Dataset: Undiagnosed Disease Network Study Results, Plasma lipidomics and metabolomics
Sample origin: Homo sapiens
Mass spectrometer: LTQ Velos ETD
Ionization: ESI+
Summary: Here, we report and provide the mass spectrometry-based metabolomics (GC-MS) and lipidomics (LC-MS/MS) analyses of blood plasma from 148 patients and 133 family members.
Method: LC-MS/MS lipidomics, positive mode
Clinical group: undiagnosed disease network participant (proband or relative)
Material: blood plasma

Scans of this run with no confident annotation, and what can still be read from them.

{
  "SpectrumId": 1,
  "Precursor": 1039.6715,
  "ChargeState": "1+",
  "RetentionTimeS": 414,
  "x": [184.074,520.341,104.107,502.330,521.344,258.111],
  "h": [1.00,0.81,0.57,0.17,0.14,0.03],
  "ion": ["C5H15NO4P+","","C5H14NO+","","",""]
}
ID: Best ion formula, uncertain: C52H101N2O14P2+. Class: Glycerophospholipids. (p = 0.84)

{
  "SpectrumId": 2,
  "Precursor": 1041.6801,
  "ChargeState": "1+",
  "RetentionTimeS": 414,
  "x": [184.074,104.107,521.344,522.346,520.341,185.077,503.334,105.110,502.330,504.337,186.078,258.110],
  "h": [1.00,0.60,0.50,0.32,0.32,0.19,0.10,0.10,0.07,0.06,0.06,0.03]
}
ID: Best ion formula, uncertain: C52H101N2O14P2+. The selected precursor is its M+2 isotope peak. (p = 0.74)

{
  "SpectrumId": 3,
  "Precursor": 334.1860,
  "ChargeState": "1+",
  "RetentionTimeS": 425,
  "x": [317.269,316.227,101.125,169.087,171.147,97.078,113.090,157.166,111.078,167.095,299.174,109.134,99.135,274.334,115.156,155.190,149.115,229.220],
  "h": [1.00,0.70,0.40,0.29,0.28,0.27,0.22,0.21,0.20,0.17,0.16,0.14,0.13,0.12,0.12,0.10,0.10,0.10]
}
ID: Composition C15H28NO7+; not identified further. This scan alone may not settle the call.

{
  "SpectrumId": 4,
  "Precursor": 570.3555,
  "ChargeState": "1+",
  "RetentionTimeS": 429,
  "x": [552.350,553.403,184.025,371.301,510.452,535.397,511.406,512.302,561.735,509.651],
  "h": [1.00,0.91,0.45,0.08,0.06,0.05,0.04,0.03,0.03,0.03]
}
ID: Composition C30H53NO7P+; not identified further. This scan alone may not settle the call.

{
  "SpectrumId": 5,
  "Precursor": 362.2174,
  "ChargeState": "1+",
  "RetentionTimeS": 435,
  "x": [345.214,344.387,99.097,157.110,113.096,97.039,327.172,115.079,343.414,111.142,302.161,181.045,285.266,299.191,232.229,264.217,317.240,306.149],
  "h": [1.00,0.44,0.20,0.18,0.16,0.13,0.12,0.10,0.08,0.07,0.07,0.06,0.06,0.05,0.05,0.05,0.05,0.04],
  "ion": ["","","","","C7H13O+","","","","","","C14H24NO6+ (loss of C3H8O)","","","","","C13H30NO4+ (loss of C4H2O3)","",""]
}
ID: Composition C17H32NO7+; not identified further. This scan alone may not settle the call. (p = 0.95)

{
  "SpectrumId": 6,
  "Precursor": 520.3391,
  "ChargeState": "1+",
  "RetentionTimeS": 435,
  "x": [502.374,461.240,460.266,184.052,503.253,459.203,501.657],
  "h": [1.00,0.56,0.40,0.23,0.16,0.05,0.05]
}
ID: Composition C26H51NO7P+; not identified further. This scan alone may not settle the call. Much of the strong signal is not assigned to this ion.

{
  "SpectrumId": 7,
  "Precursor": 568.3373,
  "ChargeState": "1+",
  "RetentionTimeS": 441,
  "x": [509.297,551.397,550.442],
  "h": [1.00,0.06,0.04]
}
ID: Composition C28H52NNaO7P+; not identified further. This scan alone may not settle the call.

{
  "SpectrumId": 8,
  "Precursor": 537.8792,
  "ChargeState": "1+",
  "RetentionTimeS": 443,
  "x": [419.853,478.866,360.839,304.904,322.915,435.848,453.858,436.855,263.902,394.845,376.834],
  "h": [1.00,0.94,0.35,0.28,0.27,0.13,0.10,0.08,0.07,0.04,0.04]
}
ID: Likely inorganic or metal-containing ion. (p = 0.80)

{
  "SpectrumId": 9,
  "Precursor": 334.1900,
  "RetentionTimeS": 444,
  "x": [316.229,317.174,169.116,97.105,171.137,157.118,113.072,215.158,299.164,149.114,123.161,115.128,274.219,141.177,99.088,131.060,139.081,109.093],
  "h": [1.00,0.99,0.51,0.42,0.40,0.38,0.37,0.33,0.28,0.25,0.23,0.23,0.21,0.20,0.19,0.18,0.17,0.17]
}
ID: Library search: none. No confident formula. By mass alone: 131.060 C8H7N2+.

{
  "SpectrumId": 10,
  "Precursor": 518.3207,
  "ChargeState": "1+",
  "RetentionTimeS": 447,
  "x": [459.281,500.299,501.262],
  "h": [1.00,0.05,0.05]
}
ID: Composition C24H50NNaO7P+; not identified further. This scan alone may not settle the call.

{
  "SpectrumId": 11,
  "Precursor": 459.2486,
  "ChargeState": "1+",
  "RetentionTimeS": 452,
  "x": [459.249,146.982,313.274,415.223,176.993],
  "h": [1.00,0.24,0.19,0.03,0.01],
  "ion": ["C21H41NaO7P+ precursor","C2H5NaO4P+","C19H37O3+ (loss of C2H4NaO4P)","C19H37NaO6P+ (loss of C2H4O)",""]
}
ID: Tentatively C=COP(=O)(O)OCC(O)COC(=O)CCCCCCCCCCCCCCC or a related isomer (C21H41O7P, [M+Na]+). Class: Glycerophospholipids. (p = 0.51).
Structure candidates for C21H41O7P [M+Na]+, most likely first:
- C=COP(=O)(O)OCC(O)COC(=O)CCCCCCCCCCCCCCC 0.25
- CCCCCCCCCCCCCCCC(=O)OCC(O)COP1(=O)OCCO1 (in silico) 0.10
- something else 0.65

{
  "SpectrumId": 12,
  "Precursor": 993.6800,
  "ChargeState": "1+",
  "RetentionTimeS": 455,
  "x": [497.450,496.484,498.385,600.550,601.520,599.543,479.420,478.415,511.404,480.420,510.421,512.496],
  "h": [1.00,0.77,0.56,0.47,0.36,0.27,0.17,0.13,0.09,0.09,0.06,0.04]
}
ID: Best ion formula, uncertain: C48H101N2O14P2+. The selected precursor is its M+2 isotope peak. (p = 0.78)

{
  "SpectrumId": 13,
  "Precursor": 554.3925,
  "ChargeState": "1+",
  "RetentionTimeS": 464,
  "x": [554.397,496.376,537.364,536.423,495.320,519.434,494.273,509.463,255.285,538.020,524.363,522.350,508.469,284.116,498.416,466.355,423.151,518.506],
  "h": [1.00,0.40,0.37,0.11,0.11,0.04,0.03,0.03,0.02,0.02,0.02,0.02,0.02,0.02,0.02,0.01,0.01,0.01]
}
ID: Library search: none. Ranked ion formulas (unconfirmed): C31H53N3NaO4+ (score 0.22, explains 44%). Neutral losses: C3H9N to 495.320.

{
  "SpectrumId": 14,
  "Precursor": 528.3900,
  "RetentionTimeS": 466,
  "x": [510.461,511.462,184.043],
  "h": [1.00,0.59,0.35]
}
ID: Best ion formula, uncertain: C29H54NO7+. This scan alone may not settle the call. Much of the strong signal is not assigned to this ion.

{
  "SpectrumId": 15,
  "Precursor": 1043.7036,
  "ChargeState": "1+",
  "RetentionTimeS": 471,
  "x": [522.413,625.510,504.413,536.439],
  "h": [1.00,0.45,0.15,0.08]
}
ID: Composition C52H105N2O14P2+; not identified further. This scan alone may not settle the call. Much of the strong signal is not assigned to this ion.

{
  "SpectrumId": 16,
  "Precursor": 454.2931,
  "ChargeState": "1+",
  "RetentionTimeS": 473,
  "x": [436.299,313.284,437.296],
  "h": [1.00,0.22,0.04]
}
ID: Composition C21H45NO7P+; not identified further. This scan alone may not settle the call. Much of the strong signal is not assigned to this ion.

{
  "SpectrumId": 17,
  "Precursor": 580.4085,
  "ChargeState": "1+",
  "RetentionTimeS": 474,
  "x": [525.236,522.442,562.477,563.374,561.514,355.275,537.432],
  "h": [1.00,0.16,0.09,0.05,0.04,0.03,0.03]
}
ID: Best ion formula, uncertain: C28H59N3O7P+. This scan alone may not settle the call. Much of the strong signal is not assigned to this ion.

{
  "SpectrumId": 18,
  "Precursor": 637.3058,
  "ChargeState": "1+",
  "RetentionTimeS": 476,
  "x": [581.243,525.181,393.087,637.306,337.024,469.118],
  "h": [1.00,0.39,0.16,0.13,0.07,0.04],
  "ion": ["C29H43O8P2+ (loss of C4H8)","C25H35O8P2+ (loss of C8H16)","C15H23O8P2+","C33H51O8P2+ precursor","C11H15O8P2+","C21H27O8P2+ (loss of C12H24)"]
}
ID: Best ion formula, uncertain: C33H51O8P2+. This ion alone may not settle the call. (p = 0.68)

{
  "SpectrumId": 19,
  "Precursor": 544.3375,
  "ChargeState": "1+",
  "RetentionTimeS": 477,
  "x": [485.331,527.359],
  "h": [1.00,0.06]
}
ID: Best ion formula, uncertain: C28H51NO7P+. This scan alone may not settle the call.

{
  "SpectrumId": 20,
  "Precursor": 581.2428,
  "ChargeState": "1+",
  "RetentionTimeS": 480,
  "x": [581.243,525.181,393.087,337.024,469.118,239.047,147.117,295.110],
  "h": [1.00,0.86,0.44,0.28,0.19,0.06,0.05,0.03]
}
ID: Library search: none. Ranked ion formulas (unconfirmed): C30H37N4O6S+ (score 0.08, explains 100%). Neutral losses: C4H8 to 525.181. By mass alone: 147.117 C11H15+.

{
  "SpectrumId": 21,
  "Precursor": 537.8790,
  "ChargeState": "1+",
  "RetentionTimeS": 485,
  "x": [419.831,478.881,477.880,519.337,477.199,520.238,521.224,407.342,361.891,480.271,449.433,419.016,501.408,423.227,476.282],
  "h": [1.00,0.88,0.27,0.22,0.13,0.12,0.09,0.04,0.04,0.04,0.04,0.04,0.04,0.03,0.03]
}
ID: Likely inorganic or metal-containing ion. This scan alone may not settle the call. (p = 0.78)

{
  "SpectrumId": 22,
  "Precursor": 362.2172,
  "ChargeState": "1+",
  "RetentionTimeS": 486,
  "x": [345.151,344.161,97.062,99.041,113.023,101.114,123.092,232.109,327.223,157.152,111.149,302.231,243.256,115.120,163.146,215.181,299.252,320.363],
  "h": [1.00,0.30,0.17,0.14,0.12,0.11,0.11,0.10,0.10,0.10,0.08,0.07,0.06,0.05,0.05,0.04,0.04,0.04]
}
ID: Composition C17H32NO7+; not identified further. This scan alone may not settle the call.

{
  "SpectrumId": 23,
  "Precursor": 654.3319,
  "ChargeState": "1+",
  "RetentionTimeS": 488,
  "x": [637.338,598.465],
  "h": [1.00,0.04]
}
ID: Best ion formula, uncertain: C33H54NO8P2+. This scan alone may not settle the call. Much of the strong signal is not assigned to this ion.

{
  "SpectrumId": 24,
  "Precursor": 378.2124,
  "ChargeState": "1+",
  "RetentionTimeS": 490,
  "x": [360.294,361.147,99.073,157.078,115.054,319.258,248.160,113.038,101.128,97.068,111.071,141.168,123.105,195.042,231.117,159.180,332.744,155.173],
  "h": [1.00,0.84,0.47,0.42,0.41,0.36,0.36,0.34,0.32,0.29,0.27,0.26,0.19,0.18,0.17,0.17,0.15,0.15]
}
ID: Best ion formula, uncertain: C17H32NO8+. This scan alone may not settle the call.

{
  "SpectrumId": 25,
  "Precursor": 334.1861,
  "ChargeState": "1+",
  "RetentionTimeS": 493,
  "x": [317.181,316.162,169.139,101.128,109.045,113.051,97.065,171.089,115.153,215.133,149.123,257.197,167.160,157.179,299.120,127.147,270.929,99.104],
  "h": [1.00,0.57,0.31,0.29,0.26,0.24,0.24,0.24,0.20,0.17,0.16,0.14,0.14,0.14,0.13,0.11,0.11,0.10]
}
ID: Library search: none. No confident formula. By mass alone: 97.065 C6H9O+.
